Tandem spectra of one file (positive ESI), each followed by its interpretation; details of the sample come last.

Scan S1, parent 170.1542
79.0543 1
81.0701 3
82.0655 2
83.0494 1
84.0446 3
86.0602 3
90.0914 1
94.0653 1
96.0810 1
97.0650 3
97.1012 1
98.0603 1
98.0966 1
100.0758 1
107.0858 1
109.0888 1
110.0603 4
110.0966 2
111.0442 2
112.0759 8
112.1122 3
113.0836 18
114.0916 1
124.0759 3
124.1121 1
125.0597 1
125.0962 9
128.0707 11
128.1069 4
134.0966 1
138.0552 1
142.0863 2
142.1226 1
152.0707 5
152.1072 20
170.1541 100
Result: Likely formula C10H19NO ([M+H]+, ion C10H20NO+). (p = 0.96). RT 1.0 min.
Annotated peaks: 170.1541 C10H20NO+ (precursor) | 142.1226 C8H16NO+ (C2H4 lost) | 128.1069 C7H14NO+ (C3H6 lost) | 125.0962 C8H13O+ (C2H7N lost) | 124.1121 C8H14N+ (C2H6O lost) | 114.0916 C6H12NO+ (C4H8 lost) | 112.1122 C7H14N+ (C3H6O lost) | 112.0759 C6H10NO+ (C4H10 lost) | 110.0966 C7H12N+ (C3H8O lost) | 107.0858 C8H11+ (C2H9NO lost) | 100.0758 C5H10NO+ (C5H10 lost) | 98.0966 C6H12N+ (C4H8O lost) | 98.0603 C5H8NO+ (C5H12 lost) | 97.1012 C7H13+ (C3H7NO lost) | 97.0650 C6H9O+ (C4H11N lost) | 96.0810 C6H10N+ (C4H10O lost) | 90.0914 C4H12NO+ (C6H8 lost) | 86.0602 C4H8NO+ (C6H12 lost) | 84.0446 C4H6NO+ (C6H14 lost) | 83.0494 C5H7O+ (C5H13N lost) | 82.0655 C5H8N+ (C5H12O lost) | 81.0701 C6H9+ (C4H11NO lost) | 79.0543 C6H7+ (C4H13NO lost)

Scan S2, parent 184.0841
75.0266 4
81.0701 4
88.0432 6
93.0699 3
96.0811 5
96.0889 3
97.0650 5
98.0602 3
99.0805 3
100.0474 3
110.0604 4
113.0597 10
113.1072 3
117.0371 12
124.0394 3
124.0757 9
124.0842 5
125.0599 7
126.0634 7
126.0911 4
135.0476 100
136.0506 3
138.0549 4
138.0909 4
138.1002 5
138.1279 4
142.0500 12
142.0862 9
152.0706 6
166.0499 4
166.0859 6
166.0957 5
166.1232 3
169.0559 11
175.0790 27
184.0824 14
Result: Low-mass fragments fit 152.0706 C8H10NO2+, 142.0862 C7H12NO2+, 142.0500 C6H8NO3+, 125.0599 C7H9O2+, 124.0757 C7H10NO+, 113.0597 C6H9O2+. Formula: undetermined. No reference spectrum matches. RT 1.2 min.

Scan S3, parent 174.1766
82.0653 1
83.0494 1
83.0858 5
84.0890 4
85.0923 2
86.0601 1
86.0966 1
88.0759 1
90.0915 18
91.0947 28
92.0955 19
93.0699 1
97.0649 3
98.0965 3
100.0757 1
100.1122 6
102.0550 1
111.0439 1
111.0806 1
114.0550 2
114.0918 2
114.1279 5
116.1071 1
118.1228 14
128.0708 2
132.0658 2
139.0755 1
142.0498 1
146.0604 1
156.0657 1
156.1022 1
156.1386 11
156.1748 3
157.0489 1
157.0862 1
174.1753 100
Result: Formula: undetermined. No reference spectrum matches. RT 1.3 min.

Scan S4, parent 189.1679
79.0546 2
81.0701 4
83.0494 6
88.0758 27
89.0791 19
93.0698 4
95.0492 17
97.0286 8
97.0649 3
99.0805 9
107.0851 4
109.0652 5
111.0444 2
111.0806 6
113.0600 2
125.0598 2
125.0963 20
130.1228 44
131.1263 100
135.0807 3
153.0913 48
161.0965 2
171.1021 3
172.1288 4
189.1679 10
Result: Composition C10H22NO2+; not identified further. The selected precursor is its M+1 isotope peak. RT 1.3 min.

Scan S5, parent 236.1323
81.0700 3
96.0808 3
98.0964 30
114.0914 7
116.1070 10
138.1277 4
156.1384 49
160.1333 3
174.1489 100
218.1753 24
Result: Low-mass fragments fit 174.1489 C9H20NO2+, 156.1384 C9H18NO+, 116.1070 C6H14NO+, 114.0914 C6H12NO+, 98.0964 C6H12N+. Tentative formulas, best first: C10H22NO3S+ (88% of fragment height). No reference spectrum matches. RT 0.9 min.

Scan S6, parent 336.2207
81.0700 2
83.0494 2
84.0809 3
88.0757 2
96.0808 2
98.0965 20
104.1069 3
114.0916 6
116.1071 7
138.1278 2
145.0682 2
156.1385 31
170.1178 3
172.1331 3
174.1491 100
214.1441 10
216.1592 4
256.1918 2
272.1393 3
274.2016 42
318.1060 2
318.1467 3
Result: Tentative formulas, best first: C16H34NO4S+ (92% of fragment height). Top candidate: [M+H]+ of C16H33NO4S. If C16H34NO4S+: peaks explained: 274.2016 C14H28NO4+, 216.1592 C11H22NO3+, 214.1441 C11H20NO3+, 174.1491 C9H20NO2+, 156.1385 C9H18NO+, 116.1071 C6H14NO+, 114.0916 C6H12NO+, 98.0965 C6H12N+. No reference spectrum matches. RT 0.9 min.

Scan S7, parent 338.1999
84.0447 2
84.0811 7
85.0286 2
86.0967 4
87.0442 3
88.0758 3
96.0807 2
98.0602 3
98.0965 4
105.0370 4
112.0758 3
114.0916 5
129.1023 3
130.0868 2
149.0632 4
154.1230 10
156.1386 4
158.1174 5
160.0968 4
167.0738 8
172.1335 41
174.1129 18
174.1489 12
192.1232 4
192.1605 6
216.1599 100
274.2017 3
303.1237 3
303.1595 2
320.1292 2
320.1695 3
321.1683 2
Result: Best ion formula, uncertain: C15H32NO5S+. (p = 0.82). RT 0.9 min.
Annotated peaks: 216.1599 C11H22NO3+ | 192.1605 C9H22NO3+ | 174.1489 C9H20NO2+ | 174.1129 C8H16NO3+ | 172.1335 C9H18NO2+ | 167.0738 C6H15O3S+ | 160.0968 C7H14NO3+ | 158.1174 C8H16NO2+ | 154.1230 C9H16NO+ | 114.0916 C6H12NO+ | 98.0965 C6H12N+ | 84.0811 C5H10N+

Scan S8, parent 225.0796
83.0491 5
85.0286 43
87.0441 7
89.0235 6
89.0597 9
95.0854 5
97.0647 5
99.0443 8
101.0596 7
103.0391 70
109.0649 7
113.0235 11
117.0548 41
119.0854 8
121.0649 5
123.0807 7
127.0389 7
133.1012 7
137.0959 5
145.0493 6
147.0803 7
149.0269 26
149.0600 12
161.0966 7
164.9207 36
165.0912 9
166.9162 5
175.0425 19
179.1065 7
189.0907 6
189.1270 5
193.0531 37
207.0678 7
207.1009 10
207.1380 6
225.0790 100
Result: Losses from the precursor: CH4O to 193.0531. Low-mass fragments fit 137.0959 C9H13O+, 133.1012 C10H13+, 123.0807 C8H11O+, 121.0649 C8H9O+, 119.0854 C9H11+, 117.0548 C5H9O3+, 109.0649 C7H9O+, 103.0391 C4H7O3+, 101.0596 C5H9O2+, 97.0647 C6H9O+, 95.0854 C7H11+, 89.0597 C4H9O2+, 89.0235 C3H5O3+, 87.0441 C4H7O2+, 83.0491 C5H7O+. Tentative formulas, best first: C8H17O5S+ (64% of fragment height). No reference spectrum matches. RT 0.7 min.

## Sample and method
Source given for the study: environmental samples
MS platform: Q Exactive
Preparation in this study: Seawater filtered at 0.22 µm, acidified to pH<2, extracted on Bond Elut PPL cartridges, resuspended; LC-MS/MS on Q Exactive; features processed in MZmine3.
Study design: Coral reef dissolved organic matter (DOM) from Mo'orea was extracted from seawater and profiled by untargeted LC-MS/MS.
Material: seawater DOM (PPL extract)
Method: Q Exactive LC-MS/MS, PPL extract
Setting: coral reef, Mo'orea
Title: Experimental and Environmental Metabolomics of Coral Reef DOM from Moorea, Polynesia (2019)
